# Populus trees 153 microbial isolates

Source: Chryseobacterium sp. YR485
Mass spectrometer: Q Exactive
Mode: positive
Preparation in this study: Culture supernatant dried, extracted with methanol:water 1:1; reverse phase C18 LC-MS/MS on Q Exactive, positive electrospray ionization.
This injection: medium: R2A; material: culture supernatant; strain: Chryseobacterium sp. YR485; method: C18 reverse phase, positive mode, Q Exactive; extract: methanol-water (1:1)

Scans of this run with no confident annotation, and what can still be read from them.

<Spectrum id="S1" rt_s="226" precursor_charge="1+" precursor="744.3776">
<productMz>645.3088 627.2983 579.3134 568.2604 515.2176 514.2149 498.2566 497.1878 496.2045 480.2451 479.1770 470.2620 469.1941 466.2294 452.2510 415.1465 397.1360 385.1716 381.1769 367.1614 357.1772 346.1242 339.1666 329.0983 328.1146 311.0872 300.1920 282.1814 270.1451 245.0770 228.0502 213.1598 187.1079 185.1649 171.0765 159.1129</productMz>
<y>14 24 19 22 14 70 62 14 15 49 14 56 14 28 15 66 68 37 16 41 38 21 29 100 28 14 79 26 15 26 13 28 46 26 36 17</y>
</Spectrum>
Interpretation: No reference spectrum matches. No formula scored well. By mass alone: 171.0765 C7H11N2O3+, 159.1129 C7H15N2O2+.

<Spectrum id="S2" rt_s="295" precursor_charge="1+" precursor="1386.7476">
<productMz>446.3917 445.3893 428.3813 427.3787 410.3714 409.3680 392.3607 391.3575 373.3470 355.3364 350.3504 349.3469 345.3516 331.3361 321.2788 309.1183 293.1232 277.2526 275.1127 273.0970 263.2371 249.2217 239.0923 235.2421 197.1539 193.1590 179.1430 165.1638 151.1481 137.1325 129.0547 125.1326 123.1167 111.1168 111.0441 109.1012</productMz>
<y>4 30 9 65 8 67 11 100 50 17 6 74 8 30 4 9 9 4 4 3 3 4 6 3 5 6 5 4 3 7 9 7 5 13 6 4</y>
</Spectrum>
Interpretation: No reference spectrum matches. No formula scored well. By mass alone: 137.1325 C10H17+, 129.0547 C6H9O3+, 125.1326 C9H17+, 123.1167 C9H15+, 111.1168 C8H15+, 111.0441 C6H7O2+.

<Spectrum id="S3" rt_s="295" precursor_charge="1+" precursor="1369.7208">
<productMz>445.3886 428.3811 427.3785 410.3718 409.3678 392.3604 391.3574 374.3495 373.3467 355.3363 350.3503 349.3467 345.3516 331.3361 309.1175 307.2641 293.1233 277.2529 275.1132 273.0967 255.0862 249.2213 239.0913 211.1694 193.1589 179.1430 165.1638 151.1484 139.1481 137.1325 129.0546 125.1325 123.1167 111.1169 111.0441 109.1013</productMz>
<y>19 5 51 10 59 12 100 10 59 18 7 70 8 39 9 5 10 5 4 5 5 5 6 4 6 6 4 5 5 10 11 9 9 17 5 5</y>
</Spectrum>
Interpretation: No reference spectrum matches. No formula scored well. By mass alone: 137.1325 C10H17+, 129.0546 C6H9O3+, 125.1325 C9H17+, 123.1167 C9H15+, 111.1169 C8H15+, 111.0441 C6H7O2+, 109.1013 C8H13+.

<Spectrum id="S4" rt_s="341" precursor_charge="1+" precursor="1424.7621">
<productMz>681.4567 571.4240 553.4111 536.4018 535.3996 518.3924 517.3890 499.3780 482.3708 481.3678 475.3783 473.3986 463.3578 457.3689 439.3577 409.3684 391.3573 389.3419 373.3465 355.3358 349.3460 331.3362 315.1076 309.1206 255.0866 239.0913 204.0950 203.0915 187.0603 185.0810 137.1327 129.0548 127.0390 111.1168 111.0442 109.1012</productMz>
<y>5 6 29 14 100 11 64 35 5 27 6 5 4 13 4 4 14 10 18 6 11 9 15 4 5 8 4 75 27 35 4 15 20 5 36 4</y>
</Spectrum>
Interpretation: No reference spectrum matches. No formula scored well. By mass alone: 129.0548 C6H9O3+, 127.0390 C6H7O3+, 111.1168 C8H15+, 111.0442 C6H7O2+.

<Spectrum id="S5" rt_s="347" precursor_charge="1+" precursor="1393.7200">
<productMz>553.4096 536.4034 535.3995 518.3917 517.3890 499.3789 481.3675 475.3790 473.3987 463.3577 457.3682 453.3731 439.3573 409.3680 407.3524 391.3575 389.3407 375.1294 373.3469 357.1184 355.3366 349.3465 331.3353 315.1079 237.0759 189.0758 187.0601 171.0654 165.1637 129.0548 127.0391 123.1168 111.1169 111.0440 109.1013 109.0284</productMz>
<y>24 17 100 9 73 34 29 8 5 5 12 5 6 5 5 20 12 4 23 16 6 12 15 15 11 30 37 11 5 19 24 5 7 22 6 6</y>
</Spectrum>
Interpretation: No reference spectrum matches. No formula scored well. By mass alone: 171.0654 C8H11O4+, 129.0548 C6H9O3+, 127.0391 C6H7O3+, 111.1169 C8H15+, 111.0440 C6H7O2+, 109.1013 C8H13+, 109.0284 C6H5O2+.

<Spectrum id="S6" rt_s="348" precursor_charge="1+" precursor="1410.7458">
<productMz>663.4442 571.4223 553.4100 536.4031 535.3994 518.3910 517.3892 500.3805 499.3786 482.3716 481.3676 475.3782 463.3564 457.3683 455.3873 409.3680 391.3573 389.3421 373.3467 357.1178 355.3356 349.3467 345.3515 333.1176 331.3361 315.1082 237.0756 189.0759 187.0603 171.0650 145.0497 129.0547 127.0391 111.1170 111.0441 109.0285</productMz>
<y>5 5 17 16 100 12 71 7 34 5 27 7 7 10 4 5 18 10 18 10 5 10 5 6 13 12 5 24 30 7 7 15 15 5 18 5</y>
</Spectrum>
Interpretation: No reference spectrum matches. No formula scored well. By mass alone: 145.0497 C6H9O4+, 129.0547 C6H9O3+, 127.0391 C6H7O3+, 111.0441 C6H7O2+, 109.0285 C6H5O2+.

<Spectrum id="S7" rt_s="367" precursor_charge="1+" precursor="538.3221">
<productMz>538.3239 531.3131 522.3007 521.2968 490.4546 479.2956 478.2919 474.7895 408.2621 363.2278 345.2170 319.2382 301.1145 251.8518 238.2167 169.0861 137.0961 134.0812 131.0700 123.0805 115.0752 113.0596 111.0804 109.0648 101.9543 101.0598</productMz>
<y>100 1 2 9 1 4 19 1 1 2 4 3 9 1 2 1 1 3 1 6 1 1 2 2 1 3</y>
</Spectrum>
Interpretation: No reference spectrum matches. No formula scored well. Losses from the precursor: NH3 to 521.2968. By mass alone: 137.0961 C9H13O+, 134.0812 C5H12NO3+, 123.0805 C8H11O+, 115.0752 C6H11O2+, 113.0596 C6H9O2+, 111.0804 C7H11O+, 109.0648 C7H9O+, 101.0598 C5H9O2+.

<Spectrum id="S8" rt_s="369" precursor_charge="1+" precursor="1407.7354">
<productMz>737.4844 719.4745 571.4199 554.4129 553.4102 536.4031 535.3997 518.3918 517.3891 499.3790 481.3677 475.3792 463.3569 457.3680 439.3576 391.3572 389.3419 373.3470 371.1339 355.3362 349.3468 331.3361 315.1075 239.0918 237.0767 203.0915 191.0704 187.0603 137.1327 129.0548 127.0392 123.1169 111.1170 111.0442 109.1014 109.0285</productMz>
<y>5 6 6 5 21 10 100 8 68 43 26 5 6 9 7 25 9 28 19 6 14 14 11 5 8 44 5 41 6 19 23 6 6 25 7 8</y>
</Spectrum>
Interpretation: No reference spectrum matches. No formula scored well. By mass alone: 137.1327 C10H17+, 129.0548 C6H9O3+, 127.0392 C6H7O3+, 123.1169 C9H15+, 111.1170 C8H15+, 111.0442 C6H7O2+, 109.1014 C8H13+, 109.0285 C6H5O2+.

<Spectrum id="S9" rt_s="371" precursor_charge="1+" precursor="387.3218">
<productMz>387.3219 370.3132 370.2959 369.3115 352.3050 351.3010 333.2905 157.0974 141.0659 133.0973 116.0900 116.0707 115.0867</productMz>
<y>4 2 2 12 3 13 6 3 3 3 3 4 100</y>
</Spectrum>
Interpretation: [M+H]+ of C21H42N2O4; a weak lead is 3-hydroxyhexadecanoyl ornithine, CCCCCCCCCCCCCC(O)CC(=O)NC(CCCN)C(=O)O or something close to it. Class: Carboxylic acids and derivatives.
Candidates for C21H42N2O4 [M+H]+, with the chance of each: 3-hydroxyhexadecanoyl ornithine, CCCCCCCCCCCCCC(O)CC(=O)NC(CCCN)C(=O)O (0.62); other (0.38)
Fragment ions: 387.3219 precursor; 369.3115 C21H41N2O3+ loss of H2O; 351.3010 C21H39N2O2+ loss of 2 H2O; 333.2905 C21H37N2O+ loss of 3 H2O; 115.0867 C5H11N2O+

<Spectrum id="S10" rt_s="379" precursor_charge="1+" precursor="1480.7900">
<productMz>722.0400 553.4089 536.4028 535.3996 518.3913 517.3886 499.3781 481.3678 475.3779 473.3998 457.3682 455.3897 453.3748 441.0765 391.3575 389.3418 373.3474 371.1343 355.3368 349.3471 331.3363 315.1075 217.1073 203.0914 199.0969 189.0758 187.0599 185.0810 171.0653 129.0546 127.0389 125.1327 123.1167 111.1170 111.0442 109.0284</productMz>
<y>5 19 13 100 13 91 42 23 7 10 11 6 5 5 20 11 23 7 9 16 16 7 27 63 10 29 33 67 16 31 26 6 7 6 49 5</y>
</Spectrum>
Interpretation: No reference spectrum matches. No formula scored well. By mass alone: 171.0653 C8H11O4+, 129.0546 C6H9O3+, 127.0389 C6H7O3+, 125.1327 C9H17+, 123.1167 C9H15+, 111.1170 C8H15+, 111.0442 C6H7O2+.

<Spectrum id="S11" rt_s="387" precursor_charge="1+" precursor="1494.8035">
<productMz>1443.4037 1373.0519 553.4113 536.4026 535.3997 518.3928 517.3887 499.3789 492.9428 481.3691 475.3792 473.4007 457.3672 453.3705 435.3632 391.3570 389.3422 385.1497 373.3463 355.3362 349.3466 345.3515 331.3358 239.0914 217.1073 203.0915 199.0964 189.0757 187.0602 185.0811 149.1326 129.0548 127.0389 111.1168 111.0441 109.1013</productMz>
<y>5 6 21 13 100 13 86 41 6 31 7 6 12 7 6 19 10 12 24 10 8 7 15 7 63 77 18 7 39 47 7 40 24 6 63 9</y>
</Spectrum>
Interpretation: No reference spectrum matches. No formula scored well. By mass alone: 149.1326 C11H17+, 129.0548 C6H9O3+, 127.0389 C6H7O3+, 111.1168 C8H15+, 111.0441 C6H7O2+, 109.1013 C8H13+.

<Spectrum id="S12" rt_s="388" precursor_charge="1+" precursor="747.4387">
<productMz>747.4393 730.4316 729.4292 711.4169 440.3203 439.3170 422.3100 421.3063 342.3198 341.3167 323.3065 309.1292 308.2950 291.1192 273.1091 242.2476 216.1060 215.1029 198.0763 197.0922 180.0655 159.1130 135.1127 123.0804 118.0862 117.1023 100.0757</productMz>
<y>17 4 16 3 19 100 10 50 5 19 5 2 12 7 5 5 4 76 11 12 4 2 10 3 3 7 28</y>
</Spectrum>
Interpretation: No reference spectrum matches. Formula candidates: C35H63N4O13+, score 0.37. Losses from the precursor: H2O to 729.4292. By mass alone: 135.1127 C5H15N2O2+, 117.1023 C5H13N2O+, 100.0757 C5H10NO+.

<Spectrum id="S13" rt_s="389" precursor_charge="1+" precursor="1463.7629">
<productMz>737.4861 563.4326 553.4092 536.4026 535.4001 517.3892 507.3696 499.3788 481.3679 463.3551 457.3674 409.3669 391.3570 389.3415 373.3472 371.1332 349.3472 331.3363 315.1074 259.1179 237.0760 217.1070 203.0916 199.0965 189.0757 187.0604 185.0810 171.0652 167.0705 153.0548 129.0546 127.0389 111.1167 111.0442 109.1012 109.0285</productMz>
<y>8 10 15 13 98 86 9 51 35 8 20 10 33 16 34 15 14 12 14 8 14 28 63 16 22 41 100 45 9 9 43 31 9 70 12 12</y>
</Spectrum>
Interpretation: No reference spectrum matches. No formula scored well. By mass alone: 153.0548 C8H9O3+, 129.0546 C6H9O3+, 127.0389 C6H7O3+, 111.1167 C8H15+, 111.0442 C6H7O2+, 109.1012 C8H13+, 109.0285 C6H5O2+.

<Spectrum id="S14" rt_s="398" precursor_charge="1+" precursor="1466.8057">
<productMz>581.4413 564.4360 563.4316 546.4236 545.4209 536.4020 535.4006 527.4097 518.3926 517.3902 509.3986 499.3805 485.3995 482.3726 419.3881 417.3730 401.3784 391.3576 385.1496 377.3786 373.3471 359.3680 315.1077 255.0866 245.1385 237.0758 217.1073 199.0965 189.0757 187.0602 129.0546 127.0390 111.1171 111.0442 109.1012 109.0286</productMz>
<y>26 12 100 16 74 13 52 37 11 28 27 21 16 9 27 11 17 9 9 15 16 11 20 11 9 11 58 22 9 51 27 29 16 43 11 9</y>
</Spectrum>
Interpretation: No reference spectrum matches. No formula scored well. By mass alone: 129.0546 C6H9O3+, 127.0390 C6H7O3+, 111.1171 C8H15+, 111.0442 C6H7O2+, 109.1012 C8H13+, 109.0286 C6H5O2+.

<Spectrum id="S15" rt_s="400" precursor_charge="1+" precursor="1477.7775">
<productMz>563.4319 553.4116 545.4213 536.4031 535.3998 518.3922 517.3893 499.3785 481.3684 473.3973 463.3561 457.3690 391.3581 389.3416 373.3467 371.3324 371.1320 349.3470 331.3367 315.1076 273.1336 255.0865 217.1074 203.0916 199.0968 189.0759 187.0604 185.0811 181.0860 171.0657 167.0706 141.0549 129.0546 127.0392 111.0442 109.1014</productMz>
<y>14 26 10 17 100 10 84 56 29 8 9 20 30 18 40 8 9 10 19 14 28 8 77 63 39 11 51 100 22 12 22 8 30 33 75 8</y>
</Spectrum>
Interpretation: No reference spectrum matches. No formula scored well. By mass alone: 141.0549 C7H9O3+, 129.0546 C6H9O3+, 127.0392 C6H7O3+, 111.0442 C6H7O2+, 109.1014 C8H13+.

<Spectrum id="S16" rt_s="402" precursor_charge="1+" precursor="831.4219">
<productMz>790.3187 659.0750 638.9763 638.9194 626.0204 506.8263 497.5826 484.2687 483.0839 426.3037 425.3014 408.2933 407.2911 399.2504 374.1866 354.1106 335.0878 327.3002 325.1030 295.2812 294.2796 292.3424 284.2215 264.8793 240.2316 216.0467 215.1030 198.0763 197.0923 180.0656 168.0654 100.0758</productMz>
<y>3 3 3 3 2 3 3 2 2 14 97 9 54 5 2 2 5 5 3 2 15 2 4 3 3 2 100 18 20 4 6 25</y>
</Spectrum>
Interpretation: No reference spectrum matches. No formula scored well. By mass alone: 168.0654 C8H10NO3+, 100.0758 C5H10NO+.
